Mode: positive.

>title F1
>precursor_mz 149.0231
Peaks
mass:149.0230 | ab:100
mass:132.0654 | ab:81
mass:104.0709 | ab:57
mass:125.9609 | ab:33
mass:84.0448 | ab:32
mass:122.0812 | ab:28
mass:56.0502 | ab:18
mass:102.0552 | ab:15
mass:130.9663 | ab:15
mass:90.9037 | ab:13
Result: Low-mass fragments fit 102.0552 C4H8NO2+, 84.0448 C4H6NO+. Often a marker: 84.0448 (glutamate or glutamine fragment); isomers are possible. Observed at 3.0 min.

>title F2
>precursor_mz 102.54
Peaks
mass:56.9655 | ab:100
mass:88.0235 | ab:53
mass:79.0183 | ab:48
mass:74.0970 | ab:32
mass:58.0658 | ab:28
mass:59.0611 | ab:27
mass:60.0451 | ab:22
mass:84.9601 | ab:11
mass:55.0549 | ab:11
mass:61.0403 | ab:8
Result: Not annotated. Observed at 3.0 min.

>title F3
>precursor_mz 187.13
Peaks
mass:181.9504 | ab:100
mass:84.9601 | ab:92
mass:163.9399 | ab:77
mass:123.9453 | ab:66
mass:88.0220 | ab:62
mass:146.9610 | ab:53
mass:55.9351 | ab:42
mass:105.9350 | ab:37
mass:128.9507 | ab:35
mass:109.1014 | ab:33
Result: Not annotated. Observed at 3.0 min.

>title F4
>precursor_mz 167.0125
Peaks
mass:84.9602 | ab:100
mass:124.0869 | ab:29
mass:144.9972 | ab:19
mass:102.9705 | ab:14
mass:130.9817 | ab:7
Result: Likely inorganic or metal-containing ion. Observed at 3.0 min.

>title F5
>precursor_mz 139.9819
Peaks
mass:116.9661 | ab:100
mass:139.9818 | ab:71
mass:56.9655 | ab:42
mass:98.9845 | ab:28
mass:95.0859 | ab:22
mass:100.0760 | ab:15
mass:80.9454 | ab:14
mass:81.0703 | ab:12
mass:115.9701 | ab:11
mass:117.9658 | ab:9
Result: No annotation. Observed at 3.1 min.

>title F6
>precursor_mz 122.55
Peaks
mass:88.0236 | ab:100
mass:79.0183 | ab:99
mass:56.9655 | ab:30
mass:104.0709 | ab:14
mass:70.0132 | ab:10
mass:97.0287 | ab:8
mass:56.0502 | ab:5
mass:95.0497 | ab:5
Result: Unknown. Observed at 3.1 min.

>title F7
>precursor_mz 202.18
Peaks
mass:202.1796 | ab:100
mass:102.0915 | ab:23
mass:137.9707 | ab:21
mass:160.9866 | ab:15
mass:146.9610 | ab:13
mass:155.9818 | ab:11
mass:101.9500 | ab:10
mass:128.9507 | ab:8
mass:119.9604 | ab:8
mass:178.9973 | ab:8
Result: Low-mass fragments fit 102.0915 C5H12NO+. Observed at 3.1 min.

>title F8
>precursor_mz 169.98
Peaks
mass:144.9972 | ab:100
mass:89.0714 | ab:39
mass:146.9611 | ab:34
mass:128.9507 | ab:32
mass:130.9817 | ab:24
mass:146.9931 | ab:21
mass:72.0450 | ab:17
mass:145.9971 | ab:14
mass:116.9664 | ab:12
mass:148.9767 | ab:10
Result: No annotation. Observed at 3.1 min.

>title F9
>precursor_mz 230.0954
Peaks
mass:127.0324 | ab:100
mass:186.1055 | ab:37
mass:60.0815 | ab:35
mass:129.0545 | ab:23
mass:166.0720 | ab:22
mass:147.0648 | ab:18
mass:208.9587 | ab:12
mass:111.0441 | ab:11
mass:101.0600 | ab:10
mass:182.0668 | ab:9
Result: Low-mass fragments fit 111.0441 C6H7O2+, 101.0600 C5H9O2+, 60.0815 C3H10N+. Observed at 3.1 min.

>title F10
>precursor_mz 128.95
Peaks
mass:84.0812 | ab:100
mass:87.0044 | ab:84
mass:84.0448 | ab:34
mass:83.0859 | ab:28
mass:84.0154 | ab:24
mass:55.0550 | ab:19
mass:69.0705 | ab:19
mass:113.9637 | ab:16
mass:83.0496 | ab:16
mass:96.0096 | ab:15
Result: No confident match or formula. Observed at 3.1 min.

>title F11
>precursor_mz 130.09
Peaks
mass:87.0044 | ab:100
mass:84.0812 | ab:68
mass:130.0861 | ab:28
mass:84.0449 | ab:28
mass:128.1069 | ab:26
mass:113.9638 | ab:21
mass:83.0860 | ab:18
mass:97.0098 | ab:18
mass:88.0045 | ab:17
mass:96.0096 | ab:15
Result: Not annotated. Observed at 3.1 min.

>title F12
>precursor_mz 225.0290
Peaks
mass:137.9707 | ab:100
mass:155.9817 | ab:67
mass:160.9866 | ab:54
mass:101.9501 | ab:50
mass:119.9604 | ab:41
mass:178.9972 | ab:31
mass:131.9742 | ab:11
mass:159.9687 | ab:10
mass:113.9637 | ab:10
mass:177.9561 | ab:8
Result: Likely inorganic or metal-containing ion. Observed at 3.1 min.

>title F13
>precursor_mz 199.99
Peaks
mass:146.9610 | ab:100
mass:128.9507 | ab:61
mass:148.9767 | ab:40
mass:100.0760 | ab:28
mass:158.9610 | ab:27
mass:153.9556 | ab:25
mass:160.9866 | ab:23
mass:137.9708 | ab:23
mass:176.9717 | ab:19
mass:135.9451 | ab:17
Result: Likely inorganic or metal-containing ion. Observed at 3.1 min.

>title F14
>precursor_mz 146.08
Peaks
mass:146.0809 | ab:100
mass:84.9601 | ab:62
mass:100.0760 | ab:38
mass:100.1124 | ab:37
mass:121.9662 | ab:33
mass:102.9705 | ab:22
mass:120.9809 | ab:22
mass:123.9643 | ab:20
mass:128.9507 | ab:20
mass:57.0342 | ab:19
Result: Low-mass fragments fit 100.0760 C5H10NO+, 57.0342 C3H5O+. Observed at 3.1 min.

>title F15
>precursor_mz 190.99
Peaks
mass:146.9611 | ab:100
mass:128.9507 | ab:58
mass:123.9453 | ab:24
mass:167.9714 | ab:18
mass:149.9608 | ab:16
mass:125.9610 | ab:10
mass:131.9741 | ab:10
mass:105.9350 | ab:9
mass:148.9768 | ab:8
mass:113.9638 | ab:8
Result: Likely inorganic or metal-containing ion. Observed at 3.1 min.

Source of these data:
Organism: Nostoc punctiforme
MS platform: Q Exactive
Preparation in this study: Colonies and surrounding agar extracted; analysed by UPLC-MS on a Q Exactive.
Sample: strain: ATCC 29133 (PCC 73102); medium: BG11 agar (with nitrogen); extract: colony and surrounding agar; genotype: pks2 knockout
Dataset: Nostoc punctiforme ATCC 29133
Accession: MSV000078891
